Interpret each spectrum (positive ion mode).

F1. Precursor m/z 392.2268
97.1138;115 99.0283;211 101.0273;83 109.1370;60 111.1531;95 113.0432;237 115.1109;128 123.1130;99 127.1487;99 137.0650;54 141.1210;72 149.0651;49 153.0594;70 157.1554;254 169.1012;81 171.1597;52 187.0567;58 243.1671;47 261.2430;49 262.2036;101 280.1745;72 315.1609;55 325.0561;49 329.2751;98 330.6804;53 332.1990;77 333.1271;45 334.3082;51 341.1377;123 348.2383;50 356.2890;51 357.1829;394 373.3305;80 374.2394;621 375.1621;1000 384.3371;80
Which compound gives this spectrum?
Ion formula probably C18H34NO8+. A better scan would help confirm this. tR 131 s.

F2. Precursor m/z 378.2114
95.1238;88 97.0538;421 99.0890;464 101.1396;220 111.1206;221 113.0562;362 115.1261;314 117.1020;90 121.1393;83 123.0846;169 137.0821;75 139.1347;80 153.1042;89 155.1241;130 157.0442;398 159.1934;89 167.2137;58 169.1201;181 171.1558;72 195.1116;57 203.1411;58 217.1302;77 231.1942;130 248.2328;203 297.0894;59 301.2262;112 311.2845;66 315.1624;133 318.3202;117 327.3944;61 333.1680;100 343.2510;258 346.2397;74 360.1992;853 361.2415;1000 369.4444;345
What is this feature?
Small ions: 137.0821 C6H9N4+, 117.1020 C5H13N2O+. tR 136 s.

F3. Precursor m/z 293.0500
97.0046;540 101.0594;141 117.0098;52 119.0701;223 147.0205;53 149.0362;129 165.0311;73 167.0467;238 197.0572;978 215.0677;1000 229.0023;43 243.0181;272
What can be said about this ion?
Small ions: 119.0701 C5H11O3+, 101.0594 C5H9O2+. tR 138 s.

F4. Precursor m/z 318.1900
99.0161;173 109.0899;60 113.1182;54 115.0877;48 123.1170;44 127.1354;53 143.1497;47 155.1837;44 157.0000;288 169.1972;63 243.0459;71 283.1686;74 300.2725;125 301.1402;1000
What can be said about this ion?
Ion formula C15H28NO6+; adduct and structure open. A better scan would help confirm this. Some main peaks are unassigned, so the spectrum may be mixed. tR 143 s.

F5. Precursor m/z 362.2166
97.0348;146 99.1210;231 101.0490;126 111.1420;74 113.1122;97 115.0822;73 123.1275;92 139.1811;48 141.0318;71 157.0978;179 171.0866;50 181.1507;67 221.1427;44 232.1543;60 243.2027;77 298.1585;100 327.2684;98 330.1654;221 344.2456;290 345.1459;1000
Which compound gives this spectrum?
Ion formula C17H32NO7+; adduct and structure open. A better scan would help confirm this. Some main peaks are unassigned, so the spectrum may be mixed. tR 146 s.

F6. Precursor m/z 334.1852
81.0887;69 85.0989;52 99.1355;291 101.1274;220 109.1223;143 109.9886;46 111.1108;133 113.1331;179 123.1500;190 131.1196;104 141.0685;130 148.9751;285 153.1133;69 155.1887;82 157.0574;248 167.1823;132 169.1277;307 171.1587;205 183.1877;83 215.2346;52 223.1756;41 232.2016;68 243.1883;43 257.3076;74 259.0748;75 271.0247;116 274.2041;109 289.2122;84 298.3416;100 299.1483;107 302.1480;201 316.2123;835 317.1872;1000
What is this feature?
Mass differences fit H2O + NH3 to 299.1483. Small ions: 153.1133 C7H13N4+. tR 146 s.

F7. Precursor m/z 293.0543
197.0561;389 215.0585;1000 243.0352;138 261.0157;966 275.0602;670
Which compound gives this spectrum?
Reads as inorganic or metal-containing ion. A better scan would help confirm this. Confidence 0.78. tR 148 s.

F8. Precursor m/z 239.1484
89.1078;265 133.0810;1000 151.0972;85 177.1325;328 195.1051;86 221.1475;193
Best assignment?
Ion formula C10H23O6+; adduct and structure open. A better scan would help confirm this. Some main peaks are unassigned, so the spectrum may be mixed. tR 150 s.

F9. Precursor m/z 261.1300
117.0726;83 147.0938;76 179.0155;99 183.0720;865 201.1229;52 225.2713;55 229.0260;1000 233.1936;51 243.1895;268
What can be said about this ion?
Ion formula C10H22NaO6+; adduct and structure open. Another ion of the same compound would help confirm this. tR 161 s.

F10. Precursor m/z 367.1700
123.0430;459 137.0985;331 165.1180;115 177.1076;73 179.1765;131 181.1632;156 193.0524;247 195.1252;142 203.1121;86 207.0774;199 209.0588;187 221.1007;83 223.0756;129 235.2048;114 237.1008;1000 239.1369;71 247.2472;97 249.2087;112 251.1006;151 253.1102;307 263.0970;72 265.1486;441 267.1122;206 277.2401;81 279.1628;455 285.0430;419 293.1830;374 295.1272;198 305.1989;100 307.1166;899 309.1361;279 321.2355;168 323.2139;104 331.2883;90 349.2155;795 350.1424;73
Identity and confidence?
Ion formula probably C17H28NaO7+. A better scan would help confirm this. tR 166 s.

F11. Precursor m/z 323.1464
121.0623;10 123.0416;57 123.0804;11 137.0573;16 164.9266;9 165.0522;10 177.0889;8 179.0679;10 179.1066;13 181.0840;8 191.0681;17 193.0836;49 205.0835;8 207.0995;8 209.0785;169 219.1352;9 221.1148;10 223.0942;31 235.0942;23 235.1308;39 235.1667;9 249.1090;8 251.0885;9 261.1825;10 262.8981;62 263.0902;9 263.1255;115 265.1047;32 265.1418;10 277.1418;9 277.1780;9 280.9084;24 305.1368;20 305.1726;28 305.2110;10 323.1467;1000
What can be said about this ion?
Ion C15H24NaO6+, likely [M+Na]+ of C15H24O6; structure open. Confidence 0.75. tR 168 s.
Annotated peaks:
121.0623 = C6H10NaO+
123.0416 = C5H8NaO2+
123.0804 = C8H11O+
137.0573 = C6H10NaO2+
165.0522 = C7H10NaO3+
177.0889 = C9H14NaO2+
179.0679 = C8H12NaO3+
179.1066 = C11H15O2+
181.0840 = C8H14NaO3+
191.0681 = C9H12NaO3+
193.0836 = C9H14NaO3+
205.0835 = C10H14NaO3+
207.0995 = C10H16NaO3+
209.0785 = C9H14NaO4+
219.1352 = C12H20NaO2+
221.1148 = C11H18NaO3+
223.0942 = C10H16NaO4+
235.0942 = C11H16NaO4+ loss of C4H8O2
235.1308 = C12H20NaO3+ loss of C3H4O3
235.1667 = C13H24NaO2+ loss of C2O4
249.1090 = C12H18NaO4+ loss of C3H6O2
251.0885 = C11H16NaO5+ loss of C4H8O
263.1255 = C13H20NaO4+ loss of C2H4O2
265.1047 = C12H18NaO5+ loss of C3H6O
323.1467 = C15H24NaO6+ precursor

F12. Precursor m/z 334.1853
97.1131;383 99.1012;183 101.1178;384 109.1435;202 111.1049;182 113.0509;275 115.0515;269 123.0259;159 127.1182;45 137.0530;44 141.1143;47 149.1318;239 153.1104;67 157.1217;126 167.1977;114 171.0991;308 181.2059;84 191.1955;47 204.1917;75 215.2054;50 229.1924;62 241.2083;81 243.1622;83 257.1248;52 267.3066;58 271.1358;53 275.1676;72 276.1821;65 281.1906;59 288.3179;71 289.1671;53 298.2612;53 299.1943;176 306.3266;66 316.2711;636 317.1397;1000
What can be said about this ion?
Ion formula C15H28NO7+; adduct and structure open. A better scan would help confirm this. Some main peaks are unassigned, so the spectrum may be mixed. tR 177 s.

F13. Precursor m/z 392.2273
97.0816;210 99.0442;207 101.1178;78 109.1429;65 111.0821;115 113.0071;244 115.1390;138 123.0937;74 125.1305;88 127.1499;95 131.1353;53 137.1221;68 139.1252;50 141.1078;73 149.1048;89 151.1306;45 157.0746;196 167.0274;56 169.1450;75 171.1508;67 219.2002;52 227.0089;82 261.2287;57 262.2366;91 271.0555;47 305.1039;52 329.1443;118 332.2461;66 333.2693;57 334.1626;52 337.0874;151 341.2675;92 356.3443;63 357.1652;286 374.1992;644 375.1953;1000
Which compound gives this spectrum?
Ion formula probably C19H30N5O4+. A better scan would help confirm this. tR 178 s.

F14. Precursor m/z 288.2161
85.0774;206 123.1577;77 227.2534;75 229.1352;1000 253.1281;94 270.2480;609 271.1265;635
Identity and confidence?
Ion formula probably C15H30NO4+. tR 178 s.

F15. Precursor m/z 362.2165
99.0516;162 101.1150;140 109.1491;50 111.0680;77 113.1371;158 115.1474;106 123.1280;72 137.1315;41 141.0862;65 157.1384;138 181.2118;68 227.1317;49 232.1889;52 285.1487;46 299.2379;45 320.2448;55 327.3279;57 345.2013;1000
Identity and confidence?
Ion formula C17H32NO7+; adduct and structure open. A better scan would help confirm this. tR 184 s.

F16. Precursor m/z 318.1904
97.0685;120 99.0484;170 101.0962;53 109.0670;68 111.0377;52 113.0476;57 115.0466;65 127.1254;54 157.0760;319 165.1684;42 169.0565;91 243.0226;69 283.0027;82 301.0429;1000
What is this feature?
Ion formula C15H28NO6+; adduct and structure open. A better scan would help confirm this. Some main peaks are unassigned, so the spectrum may be mixed. tR 185 s.

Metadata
Sample origin: Homo sapiens
Mass spectrometer: LTQ Velos ETD
This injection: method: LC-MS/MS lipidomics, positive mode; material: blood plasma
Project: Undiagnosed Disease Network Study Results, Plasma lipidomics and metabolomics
